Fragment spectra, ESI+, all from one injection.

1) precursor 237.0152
55.0544 ... 2 | 61.0109 ... 60 = C2H5S+ | 69.0699 ... 2 | 70.0653 ... 2
72.0808 ... 2 | 85.0759 ... 2 | 86.0058 ... 9 = C3H4NS+ | 111.0916 ... 3
112.0874 ... 2 | 124.0870 ... 2 | 152.0164 ... 20 = C7H6NOS+ (C3H3NS lost) | 153.1139 ... 2
153.8468 ... 2 | 177.0119 ... 82 = C8H5N2OS+ (C2H4S lost) | 195.0229 ... 2 | 195.9909 ... 2
196.0076 ... 2 | 237.0155 ... 100 = C10H9N2OS2+ precursor
[M+H]+ of C10H8N2OS2; best candidate, uncertain: 2-(4,5-dihydro-1,3-thiazol-2-yl)-1,3-benzothiazol-6-ol, Oc1ccc2nc(C3=NCCS3)sc2c1. Likely class: Benzothiazoles. Elutes at 258 s.
Ranked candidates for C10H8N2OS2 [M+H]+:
2-(4,5-dihydro-1,3-thiazol-2-yl)-1,3-benzothiazol-6-ol, Oc1ccc2nc(C3=NCCS3)sc2c1, p=0.53
other, p=0.47

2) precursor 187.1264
55.0545 ... 8 = C4H7+ | 60.9383 ... 3 | 70.0652 ... 10 = C4H8N+ | 83.0855 ... 23 = C6H11+
88.0216 ... 100 = C3H6NS+ (C6H13N lost) | 95.0855 ... 3 | 100.9569 ... 10 | 110.0713 ... 2
116.9516 ... 20 | 117.9596 ... 12 | 118.9675 ... 26 | 119.0600 ... 3
119.9751 ... 13 | 141.9834 ... 4 | 142.9915 ... 4 | 146.0714 ... 9
147.0793 ... 8 | 187.1264 ... 43 = C9H19N2S+ precursor
[M+H]+ of C9H18N2S; best candidate, uncertain: 3-cyclohexyl-1,1-dimethylthiourea, CN(C)C(=S)NC1CCCCC1. Elutes at 261 s.
Ranked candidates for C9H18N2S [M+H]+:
3-cyclohexyl-1,1-dimethylthiourea, CN(C)C(=S)NC1CCCCC1, p=0.52
other, p=0.48

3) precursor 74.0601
56.0498 ... 41 = C3H6N+ (H2O lost) | 57.0338 ... 5 = C3H5O+ (NH3 lost) | 57.0451 ... 2 | 57.0702 ... 1
58.0655 ... 2 | 59.0732 ... 1 | 74.0601 ... 100 = C3H8NO+ precursor
Likely formula C3H7NO ([M+H]+, ion C3H8NO+). Elutes at 272 s.
Ranked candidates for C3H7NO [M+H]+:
Aminoacetone, CC(=O)CN, p=0.42
Acetone oxime, CC(C)=NO, p=0.06
N-Methylacetamide, CNC(C)=O, p=0.03
3-Aminopropanal, NCCC=O, p=0.03
other, p=0.46

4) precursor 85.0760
56.0498 ... 3 = C3H6N+ (CH3N lost) | 57.0451 ... 6 = C2H5N2+ (C2H4 lost) | 57.0531 ... 1 | 58.0292 ... 1
58.0655 ... 12 = C3H8N+ (HCN lost) | 68.0496 ... 21 = C4H6N+ (NH3 lost) | 85.0761 ... 100 = C4H9N2+ precursor
Composition C4H9N2+; not identified further. A better scan would help confirm this. Elutes at 267 s.

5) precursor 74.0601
56.0498 ... 39 = C3H6N+ (H2O lost) | 57.0338 ... 5 = C3H5O+ (NH3 lost) | 57.0450 ... 1 | 57.0702 ... 2
58.0655 ... 2 | 59.0732 ... 1 | 70.0652 ... 1 | 74.0601 ... 100 = C3H8NO+ precursor
[M+H]+ of C3H7NO; best candidate, uncertain: Aminoacetone, CC(=O)CN. Elutes at 262 s.
Ranked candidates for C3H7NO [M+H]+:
Aminoacetone, CC(=O)CN, p=0.52
other, p=0.48

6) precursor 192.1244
68.0496 ... 15 = C4H6N+ | 81.0447 ... 10 = C4H5N2+ | 83.0603 ... 13 = C4H7N2+ | 109.0762 ... 26 = C6H9N2+ (C3H5N3 lost)
110.0714 ... 44 = C5H8N3+ (C4H6N2 lost) | 111.0792 ... 21 | 112.0868 ... 16 = C5H10N3+ (C4H4N2 lost) | 120.0808 ... 15
124.0870 ... 18 = C6H10N3+ (C3H4N2 lost) | 134.0712 ... 18 = C7H8N3+ (C2H6N2 lost) | 146.0601 ... 41 | 146.0965 ... 16
149.0819 ... 17 = C7H9N4+ (C2H5N lost) | 150.1027 ... 24 = C8H12N3+ (CH2N2 lost) | 151.0980 ... 43 = C7H11N4+ (C2H3N lost) | 165.1131 ... 10 = C8H13N4+ (HCN lost)
175.0977 ... 26 = C9H11N4+ (NH3 lost) | 192.1247 ... 100 = C9H14N5+ precursor
Best ion formula, uncertain: C9H14N5+. Elutes at 266 s.

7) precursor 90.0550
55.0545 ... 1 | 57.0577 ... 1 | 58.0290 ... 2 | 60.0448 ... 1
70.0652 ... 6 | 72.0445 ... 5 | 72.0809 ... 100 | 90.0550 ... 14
Composition C3H8NO2+; not identified further. Some main peaks are unassigned, so the spectrum may be mixed. Elutes at 272 s.

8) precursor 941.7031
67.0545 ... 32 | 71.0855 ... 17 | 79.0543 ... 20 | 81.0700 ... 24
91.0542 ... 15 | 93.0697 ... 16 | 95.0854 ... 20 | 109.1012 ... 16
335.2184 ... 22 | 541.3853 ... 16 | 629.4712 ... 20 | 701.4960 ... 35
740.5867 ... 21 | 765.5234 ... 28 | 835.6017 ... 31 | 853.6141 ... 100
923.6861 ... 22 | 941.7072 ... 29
Low-mass fragments fit 109.1012 C8H13+, 95.0854 C7H11+, 93.0697 C7H9+, 91.0542 C7H7+, 81.0700 C6H9+, 79.0543 C6H7+, 71.0855 C5H11+, 67.0545 C5H7+. Commonly read as 91.0542 (benzyl or tropylium), though other structures fit. Formula: undetermined. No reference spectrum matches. Elutes at 269 s.

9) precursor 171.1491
55.0546 ... 20 = C4H7+ | 59.0607 ... 3 | 70.0653 ... 2 | 72.0444 ... 89 = C3H6NO+ (C6H13N lost)
72.0808 ... 5 = C4H10N+ (C5H9NO lost) | 83.0855 ... 22 = C6H11+ (C3H8N2O lost) | 84.0444 ... 14 = C4H6NO+ (C5H13N lost) | 86.0964 ... 2
89.0709 ... 80 = C3H9N2O+ (C6H10 lost) | 92.0495 ... 5 = C6H6N+ (C3H13NO lost) | 93.0519 ... 3 | 93.0577 ... 7
94.0605 ... 7 | 111.0915 ... 4 = C6H11N2+ (C3H8O lost) | 113.1072 ... 8 = C6H13N2+ (C3H6O lost) | 130.0499 ... 9
154.1337 ... 5 | 171.1491 ... 100 = C9H19N2O+ precursor
Likely formula C9H18N2O ([M+H]+, ion C9H19N2O+). Elutes at 256 s.
Ranked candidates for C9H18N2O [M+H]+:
3-Cyclohexyl-1,1-dimethylurea, CN(C)C(=O)NC1CCCCC1, p=0.27
other, p=0.73

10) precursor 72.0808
53.0390 ... 1 | 54.0341 ... 1 | 55.0182 ... 2 | 55.0546 ... 32 = C4H7+ (NH3 lost)
56.0498 ... 2 = C3H6N+ (CH4 lost) | 57.0576 ... 11 | 70.0652 ... 1 | 72.0808 ... 100 = C4H10N+ precursor
Composition C4H10N+; not identified further. Elutes at 253 s.

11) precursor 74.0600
56.0498 ... 38 = C3H6N+ (H2O lost) | 57.0338 ... 6 = C3H5O+ (NH3 lost) | 57.0450 ... 1 | 57.0701 ... 2
58.0654 ... 2 | 59.0732 ... 1 | 70.0653 ... 1 | 74.0601 ... 100 = C3H8NO+ precursor
[M+H]+ of C3H7NO; best candidate, uncertain: Aminoacetone, CC(=O)CN. Elutes at 251 s.
Ranked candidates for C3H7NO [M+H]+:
Aminoacetone, CC(=O)CN, p=0.52
other, p=0.48

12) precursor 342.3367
57.0703 ... 14 = C4H9+ | 71.0857 ... 7 = C5H11+ | 80.9481 ... 7 | 103.9178 ... 3
145.0839 ... 3 | 283.2633 ... 100 = C18H35O2+ (C3H9N lost) | 342.3373 ... 64 = C21H44NO2+ precursor
Likely hexadecanoylcholine, CCCCCCCCCCCCCCCC(=O)OCC[N+](C)(C)C or a close isomer (C21H44NO2, [M]+). Likely class: Organonitrogen compounds. Elutes at 265 s.
Ranked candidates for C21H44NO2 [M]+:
hexadecanoylcholine, CCCCCCCCCCCCCCCC(=O)OCC[N+](C)(C)C, p=0.70
other, p=0.30

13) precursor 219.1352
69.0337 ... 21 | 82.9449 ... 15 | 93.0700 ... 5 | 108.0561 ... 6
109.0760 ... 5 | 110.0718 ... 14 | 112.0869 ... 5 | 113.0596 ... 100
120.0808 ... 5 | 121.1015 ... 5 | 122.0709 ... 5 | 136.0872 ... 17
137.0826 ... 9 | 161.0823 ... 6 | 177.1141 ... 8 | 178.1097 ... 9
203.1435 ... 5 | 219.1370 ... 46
Composition C10H15N6+; not identified further. This ion alone may not settle the call. Some main peaks are unassigned, so the spectrum may be mixed. Elutes at 255 s.

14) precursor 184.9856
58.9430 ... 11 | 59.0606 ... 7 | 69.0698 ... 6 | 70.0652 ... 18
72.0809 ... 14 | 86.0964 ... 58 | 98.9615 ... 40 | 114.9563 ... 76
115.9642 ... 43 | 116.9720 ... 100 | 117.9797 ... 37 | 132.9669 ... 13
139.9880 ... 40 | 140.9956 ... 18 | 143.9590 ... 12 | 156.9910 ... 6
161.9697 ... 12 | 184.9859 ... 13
Reads as inorganic or metal-containing ion. Elutes at 261 s.

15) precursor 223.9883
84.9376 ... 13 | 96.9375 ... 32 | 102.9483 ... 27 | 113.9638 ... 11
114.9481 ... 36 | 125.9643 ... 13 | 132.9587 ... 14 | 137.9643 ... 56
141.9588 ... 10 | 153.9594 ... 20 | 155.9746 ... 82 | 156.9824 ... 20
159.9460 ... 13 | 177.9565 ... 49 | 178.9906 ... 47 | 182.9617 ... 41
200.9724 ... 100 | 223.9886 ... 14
Reads as inorganic or metal-containing ion. Elutes at 256 s.

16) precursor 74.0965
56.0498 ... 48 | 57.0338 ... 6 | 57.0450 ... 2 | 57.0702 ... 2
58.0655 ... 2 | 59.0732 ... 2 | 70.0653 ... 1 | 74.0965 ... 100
Best ion formula, uncertain: C4H12N+. Elutes at 264 s.

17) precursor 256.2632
53.9508 ... 2 | 57.0701 ... 12 = C4H9+ | 67.0541 ... 4 = C5H7+ | 69.0698 ... 3 = C5H9+
71.0857 ... 3 = C5H11+ | 74.0600 ... 2 = C3H8NO+ | 88.0757 ... 11 = C4H10NO+ | 102.0912 ... 3 = C5H12NO+
121.0284 ... 9 | 122.0602 ... 2 | 197.0443 ... 3 | 215.1051 ... 3
256.2637 ... 100 = C16H34NO+ precursor
[M+H]+ of C16H33NO; a weak lead is Palmitamide, CCCCCCCCCCCCCCCC(N)=O or something close to it. Likely class: Fatty Acyls. Elutes at 248 s.
Ranked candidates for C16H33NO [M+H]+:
Palmitamide, CCCCCCCCCCCCCCCC(N)=O, p=0.50
other, p=0.50

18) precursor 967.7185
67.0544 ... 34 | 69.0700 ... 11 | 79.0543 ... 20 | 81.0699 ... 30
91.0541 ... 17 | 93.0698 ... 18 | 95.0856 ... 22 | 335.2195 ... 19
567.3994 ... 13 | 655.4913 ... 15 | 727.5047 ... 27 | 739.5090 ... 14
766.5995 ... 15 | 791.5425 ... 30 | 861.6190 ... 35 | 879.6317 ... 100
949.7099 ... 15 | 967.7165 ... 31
Losses from the precursor: H2O to 949.7099. Low-mass fragments fit 95.0856 C7H11+, 93.0698 C7H9+, 91.0541 C7H7+, 81.0699 C6H9+, 79.0543 C6H7+, 69.0700 C5H9+, 67.0544 C5H7+. Commonly read as 91.0541 (benzyl or tropylium), though other structures fit. Formula: undetermined. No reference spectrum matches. Elutes at 272 s.

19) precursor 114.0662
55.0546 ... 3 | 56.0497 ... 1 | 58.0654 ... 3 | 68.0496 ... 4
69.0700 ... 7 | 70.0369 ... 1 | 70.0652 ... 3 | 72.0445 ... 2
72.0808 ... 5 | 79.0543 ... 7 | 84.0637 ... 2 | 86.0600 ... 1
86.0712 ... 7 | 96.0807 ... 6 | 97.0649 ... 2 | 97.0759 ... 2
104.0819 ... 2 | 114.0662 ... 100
Composition C4H8N3O+; not identified further. Elutes at 249 s.

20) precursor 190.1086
67.0290 ... 18 = C3H3N2+ | 80.0495 ... 14 = C5H6N+ | 81.0446 ... 19 = C4H5N2+ | 105.0698 ... 15
107.0603 ... 19 = C6H7N2+ (C3H5N3 lost) | 108.0558 ... 22 = C5H6N3+ (C4H6N2 lost) | 110.0714 ... 31 = C5H8N3+ (C4H4N2 lost) | 120.0556 ... 15 = C6H6N3+ (C3H6N2 lost)
122.0712 ... 40 = C6H8N3+ (C3H4N2 lost) | 132.0556 ... 14 = C7H6N3+ (C2H6N2 lost) | 147.0668 ... 13 = C7H7N4+ (C2H5N lost) | 148.0869 ... 22 = C8H10N3+ (CH2N2 lost)
149.0234 ... 16 | 149.0820 ... 85 = C7H9N4+ (C2H3N lost) | 150.0899 ... 39 = C7H10N4+• | 163.0974 ... 26 = C8H11N4+ (HCN lost)
173.0823 ... 27 = C9H9N4+ (NH3 lost) | 190.1100 ... 100 = C9H12N5+ precursor
Composition C9H12N5+; not identified further. A better scan would help confirm this. Elutes at 255 s.

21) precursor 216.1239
96.0888 ... 8 | 97.0760 ... 14 = C5H9N2+ | 108.0556 ... 7 = C5H6N3+ | 109.0761 ... 10 = C6H9N2+
122.0710 ... 7 = C6H8N3+ (C5H6N2 lost) | 133.9293 ... 7 | 134.0717 ... 37 = C7H8N3+ (C4H6N2 lost) | 148.0872 ... 24 = C8H10N3+ (C3H4N2 lost)
157.1228 ... 23 | 163.1006 ... 7 | 173.0827 ... 9 = C9H9N4+ (C2H5N lost) | 174.9566 ... 9
175.0982 ... 31 = C9H11N4+ (C2H3N lost) | 176.1062 ... 15 = C9H12N4+• | 189.0792 ... 7 | 189.1138 ... 8 = C10H13N4+ (HCN lost)
198.1499 ... 7 | 216.1251 ... 100 = C11H14N5+ precursor
Composition C11H14N5+; not identified further. A better scan would help confirm this. Elutes at 258 s.

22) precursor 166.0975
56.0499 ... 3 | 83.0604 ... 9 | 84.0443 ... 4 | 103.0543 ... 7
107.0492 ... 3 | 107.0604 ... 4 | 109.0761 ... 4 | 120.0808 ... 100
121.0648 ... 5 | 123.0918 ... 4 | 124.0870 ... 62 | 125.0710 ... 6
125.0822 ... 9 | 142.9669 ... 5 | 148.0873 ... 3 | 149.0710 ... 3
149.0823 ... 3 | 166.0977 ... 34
Likely formula C8H11N3O ([M+H]+, ion C8H12N3O+). Elutes at 250 s.

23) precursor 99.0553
54.0342 ... 2 = C3H4N+ (CH3NO lost) | 55.0545 ... 1 | 56.0498 ... 25 = C3H6N+ (HNCO lost) | 57.0450 ... 6 = C2H5N2+ (C2H2O lost)
58.0290 ... 14 = C2H4NO+ (C2H3N lost) | 58.0654 ... 8 | 67.0418 ... 1 | 68.0495 ... 1
70.0652 ... 2 | 71.0605 ... 4 = C3H7N2+ (CO lost) | 72.0445 ... 7 = C3H6NO+ (HCN lost) | 72.0808 ... 1
80.0496 ... 1 | 81.0448 ... 7 = C4H5N2+ (H2O lost) | 82.0288 ... 1 | 82.0652 ... 30
99.0553 ... 100 = C4H7N2O+ precursor
Composition C4H7N2O+; not identified further. Elutes at 266 s.

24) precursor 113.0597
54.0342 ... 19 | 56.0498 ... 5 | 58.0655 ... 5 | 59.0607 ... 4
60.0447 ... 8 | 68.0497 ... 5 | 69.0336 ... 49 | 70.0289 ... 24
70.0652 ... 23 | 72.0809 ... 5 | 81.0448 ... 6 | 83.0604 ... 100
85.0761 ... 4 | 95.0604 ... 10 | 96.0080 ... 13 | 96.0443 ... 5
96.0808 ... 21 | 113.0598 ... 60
Low-mass fragments fit 83.0604 C4H7N2+, 81.0448 C4H5N2+, 70.0289 C3H4NO+, 69.0336 C4H5O+, 54.0342 C3H4N+. Formula: undetermined. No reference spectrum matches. Elutes at 260 s.

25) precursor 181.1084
56.0499 ... 24 = C3H6N+ | 68.0495 ... 23 = C4H6N+ | 70.0652 ... 43 = C4H8N+ | 97.0760 ... 47 = C5H9N2+ (C3H4N2O lost)
98.0714 ... 38 = C4H8N3+ (C4H5NO lost) | 99.0553 ... 42 = C4H7N2O+ (C4H6N2 lost) | 110.0710 ... 29 = C5H8N3+ (C3H5NO lost) | 111.0918 ... 25 = C6H11N2+ (C2H2N2O lost)
116.9719 ... 52 | 122.0711 ... 38 = C6H8N3+ (C2H5NO lost) | 123.0914 ... 47 = C7H11N2+ (CH2N2O lost) | 138.1025 ... 61 = C7H12N3+ (HNCO lost)
139.0979 ... 45 = C6H11N4+ (C2H2O lost) | 139.9881 ... 39 | 140.1185 ... 24 | 153.1137 ... 23 = C7H13N4+ (CO lost)
164.1182 ... 47 | 181.1096 ... 100 = C8H13N4O+ precursor
Best ion formula, uncertain: C8H13N4O+. Elutes at 262 s.

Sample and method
Mass spectrometer: Q Exactive
This injection: run type: blank; method: reverse phase C8, positive ESI, Q Exactive Plus, ddMS2
Dataset: Mice GIMap Large-Intestine Positive
